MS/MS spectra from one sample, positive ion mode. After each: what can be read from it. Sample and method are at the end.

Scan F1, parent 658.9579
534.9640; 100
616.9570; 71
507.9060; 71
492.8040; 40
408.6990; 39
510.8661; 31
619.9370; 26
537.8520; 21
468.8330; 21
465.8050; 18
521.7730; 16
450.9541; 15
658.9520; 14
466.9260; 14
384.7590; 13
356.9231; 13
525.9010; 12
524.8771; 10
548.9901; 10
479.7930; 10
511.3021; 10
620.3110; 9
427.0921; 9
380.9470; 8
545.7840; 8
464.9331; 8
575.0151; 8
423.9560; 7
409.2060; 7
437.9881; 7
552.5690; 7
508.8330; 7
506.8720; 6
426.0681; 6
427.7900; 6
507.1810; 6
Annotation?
Reads as inorganic or metal-containing ion. It comes off at 43.4 min.

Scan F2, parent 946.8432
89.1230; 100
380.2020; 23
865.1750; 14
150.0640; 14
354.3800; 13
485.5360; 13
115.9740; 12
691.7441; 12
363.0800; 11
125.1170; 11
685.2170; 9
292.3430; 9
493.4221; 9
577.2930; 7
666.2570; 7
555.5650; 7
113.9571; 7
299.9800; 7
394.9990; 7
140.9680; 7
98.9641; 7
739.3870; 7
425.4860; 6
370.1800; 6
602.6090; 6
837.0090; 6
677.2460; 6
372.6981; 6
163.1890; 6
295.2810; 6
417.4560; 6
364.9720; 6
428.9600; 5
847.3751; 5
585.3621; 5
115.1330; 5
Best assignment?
Tentative composition C59H112NO7+. This ion alone may not settle the call. Much of the strong signal is not assigned to this ion. It comes off at 43.4 min.

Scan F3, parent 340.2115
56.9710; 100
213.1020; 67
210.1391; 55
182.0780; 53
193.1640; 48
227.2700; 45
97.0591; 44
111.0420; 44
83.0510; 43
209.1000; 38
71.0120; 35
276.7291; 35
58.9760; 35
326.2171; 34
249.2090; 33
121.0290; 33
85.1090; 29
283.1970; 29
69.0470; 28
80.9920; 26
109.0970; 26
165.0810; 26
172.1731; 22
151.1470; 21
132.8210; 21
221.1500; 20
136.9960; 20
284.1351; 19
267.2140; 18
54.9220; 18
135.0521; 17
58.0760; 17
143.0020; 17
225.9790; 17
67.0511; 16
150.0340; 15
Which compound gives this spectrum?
Tentative composition C18H30NO5+. Much of the strong signal is not assigned to this ion. It comes off at 43.5 min.

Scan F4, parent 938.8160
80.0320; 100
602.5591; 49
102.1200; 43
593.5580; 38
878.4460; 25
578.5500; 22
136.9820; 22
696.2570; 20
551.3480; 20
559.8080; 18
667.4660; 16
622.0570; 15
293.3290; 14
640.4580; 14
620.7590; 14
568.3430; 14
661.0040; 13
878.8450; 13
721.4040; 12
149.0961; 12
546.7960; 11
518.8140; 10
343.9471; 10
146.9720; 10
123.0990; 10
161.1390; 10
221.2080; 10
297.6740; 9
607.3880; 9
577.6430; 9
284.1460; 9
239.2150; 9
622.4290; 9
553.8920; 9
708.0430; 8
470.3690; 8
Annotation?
Tentative composition C60H108NO6+. Much of the strong signal is not assigned to this ion. It comes off at 43.4 min.

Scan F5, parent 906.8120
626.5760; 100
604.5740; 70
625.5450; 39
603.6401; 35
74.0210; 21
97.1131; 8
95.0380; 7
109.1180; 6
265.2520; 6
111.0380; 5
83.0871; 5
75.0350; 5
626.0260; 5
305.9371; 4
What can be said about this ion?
Tentative composition C56H108NO7+. This ion alone may not settle the call. It comes off at 43.4 min.

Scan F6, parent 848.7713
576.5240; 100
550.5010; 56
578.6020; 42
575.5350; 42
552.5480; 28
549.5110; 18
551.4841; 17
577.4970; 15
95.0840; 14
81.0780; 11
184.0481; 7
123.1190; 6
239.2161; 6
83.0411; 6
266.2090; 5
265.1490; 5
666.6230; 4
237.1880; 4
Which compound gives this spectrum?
Tentative composition C53H102NO6+. It comes off at 43.4 min.

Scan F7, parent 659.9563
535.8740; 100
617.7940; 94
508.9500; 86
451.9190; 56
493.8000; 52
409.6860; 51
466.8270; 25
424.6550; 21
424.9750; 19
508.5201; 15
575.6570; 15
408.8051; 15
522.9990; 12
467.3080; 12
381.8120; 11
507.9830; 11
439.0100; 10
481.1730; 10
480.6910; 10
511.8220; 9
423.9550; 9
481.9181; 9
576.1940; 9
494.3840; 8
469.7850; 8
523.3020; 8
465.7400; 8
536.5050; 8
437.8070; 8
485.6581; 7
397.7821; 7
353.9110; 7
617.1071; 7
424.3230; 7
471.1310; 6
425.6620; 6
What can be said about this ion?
Reads as inorganic or metal-containing ion. It comes off at 43.4 min.

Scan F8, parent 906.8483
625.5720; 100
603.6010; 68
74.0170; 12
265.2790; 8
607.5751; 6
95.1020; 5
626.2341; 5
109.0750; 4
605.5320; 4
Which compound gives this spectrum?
Ion formula C57H112NO6+; adduct and structure open. It comes off at 43.4 min.

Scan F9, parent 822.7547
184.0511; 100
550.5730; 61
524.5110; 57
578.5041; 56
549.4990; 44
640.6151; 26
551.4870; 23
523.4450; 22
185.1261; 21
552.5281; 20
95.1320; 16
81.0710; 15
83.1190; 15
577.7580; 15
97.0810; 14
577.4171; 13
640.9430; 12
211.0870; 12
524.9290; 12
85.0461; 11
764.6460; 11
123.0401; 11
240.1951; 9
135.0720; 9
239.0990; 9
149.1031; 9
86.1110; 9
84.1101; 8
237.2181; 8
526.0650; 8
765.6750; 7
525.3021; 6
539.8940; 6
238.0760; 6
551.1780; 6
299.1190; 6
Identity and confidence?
Tentative composition C51H100NO6+. Much of the strong signal is not assigned to this ion. It comes off at 43.5 min.

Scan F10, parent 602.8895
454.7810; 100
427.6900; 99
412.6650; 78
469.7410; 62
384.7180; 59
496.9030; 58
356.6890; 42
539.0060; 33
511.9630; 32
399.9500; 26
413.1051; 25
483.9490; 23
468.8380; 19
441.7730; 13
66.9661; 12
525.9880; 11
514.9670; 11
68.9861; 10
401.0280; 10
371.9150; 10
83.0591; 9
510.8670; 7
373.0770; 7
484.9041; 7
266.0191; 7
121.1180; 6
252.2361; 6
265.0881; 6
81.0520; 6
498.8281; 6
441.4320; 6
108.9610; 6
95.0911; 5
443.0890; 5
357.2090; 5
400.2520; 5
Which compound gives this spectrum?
Reads as inorganic or metal-containing ion. It comes off at 43.4 min.

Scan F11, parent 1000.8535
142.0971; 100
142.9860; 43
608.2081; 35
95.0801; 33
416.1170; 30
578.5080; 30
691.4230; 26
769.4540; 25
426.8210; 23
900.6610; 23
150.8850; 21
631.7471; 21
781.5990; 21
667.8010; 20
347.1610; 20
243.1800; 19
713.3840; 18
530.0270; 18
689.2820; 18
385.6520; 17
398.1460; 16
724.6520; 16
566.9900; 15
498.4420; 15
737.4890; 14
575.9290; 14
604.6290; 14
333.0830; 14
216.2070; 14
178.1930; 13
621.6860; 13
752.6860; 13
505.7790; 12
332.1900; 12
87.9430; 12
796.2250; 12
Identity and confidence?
Tentative composition C60H115NNaO8+. This ion alone may not settle the call. It comes off at 43.4 min.

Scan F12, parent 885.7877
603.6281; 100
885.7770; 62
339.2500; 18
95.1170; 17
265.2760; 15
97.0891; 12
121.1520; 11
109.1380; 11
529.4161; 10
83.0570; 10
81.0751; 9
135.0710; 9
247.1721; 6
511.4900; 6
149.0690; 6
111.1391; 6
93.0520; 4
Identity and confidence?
A weak lead: HexCer 46:1;O2, C52H101NO8, [M+NH4]+. A better scan would help confirm this. It comes off at 43.4 min.

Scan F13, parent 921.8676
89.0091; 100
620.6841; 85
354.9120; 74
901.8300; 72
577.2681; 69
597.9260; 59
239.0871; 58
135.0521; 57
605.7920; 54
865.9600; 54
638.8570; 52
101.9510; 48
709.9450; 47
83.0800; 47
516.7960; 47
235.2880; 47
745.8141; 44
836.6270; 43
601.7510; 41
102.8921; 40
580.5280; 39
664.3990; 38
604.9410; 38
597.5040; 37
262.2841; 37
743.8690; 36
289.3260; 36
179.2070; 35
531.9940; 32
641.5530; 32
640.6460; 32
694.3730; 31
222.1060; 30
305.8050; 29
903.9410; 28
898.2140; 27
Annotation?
Tentative composition C58H114NO6+. What was isolated is the M+1 isotope of that ion. It comes off at 43.4 min.

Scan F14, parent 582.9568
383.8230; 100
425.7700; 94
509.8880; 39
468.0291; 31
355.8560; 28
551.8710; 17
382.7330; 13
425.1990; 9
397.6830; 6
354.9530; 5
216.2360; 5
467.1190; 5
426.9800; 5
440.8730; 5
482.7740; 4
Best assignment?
Reads as inorganic or metal-containing ion. It comes off at 43.4 min.

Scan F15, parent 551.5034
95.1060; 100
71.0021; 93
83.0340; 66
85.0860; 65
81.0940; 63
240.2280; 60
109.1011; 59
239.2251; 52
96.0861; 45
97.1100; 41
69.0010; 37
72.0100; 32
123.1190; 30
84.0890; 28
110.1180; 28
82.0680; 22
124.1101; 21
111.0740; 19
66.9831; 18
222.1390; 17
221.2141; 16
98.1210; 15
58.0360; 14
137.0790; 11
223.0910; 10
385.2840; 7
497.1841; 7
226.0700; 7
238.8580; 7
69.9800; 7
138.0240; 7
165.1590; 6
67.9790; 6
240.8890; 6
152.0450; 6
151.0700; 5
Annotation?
Tentative composition C35H67O4+. Much of the strong signal is not assigned to this ion. It comes off at 43.4 min.

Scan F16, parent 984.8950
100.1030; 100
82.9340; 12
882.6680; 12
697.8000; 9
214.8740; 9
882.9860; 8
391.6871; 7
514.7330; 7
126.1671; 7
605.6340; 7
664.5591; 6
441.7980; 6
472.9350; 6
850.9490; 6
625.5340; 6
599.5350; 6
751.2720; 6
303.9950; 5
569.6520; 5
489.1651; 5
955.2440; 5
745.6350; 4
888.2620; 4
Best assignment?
Tentative composition C63H118NO6+. Much of the strong signal is not assigned to this ion. It comes off at 43.5 min.

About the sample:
Source: Homo sapiens
Acquired on: Orbitrap Eclipse
Method: MS/MS in quadrupole linear ion trap
Material: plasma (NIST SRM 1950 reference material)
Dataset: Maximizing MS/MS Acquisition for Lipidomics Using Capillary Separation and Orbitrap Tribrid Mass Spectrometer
Keywords: lipidomics, nanoLC, tribrid instrument
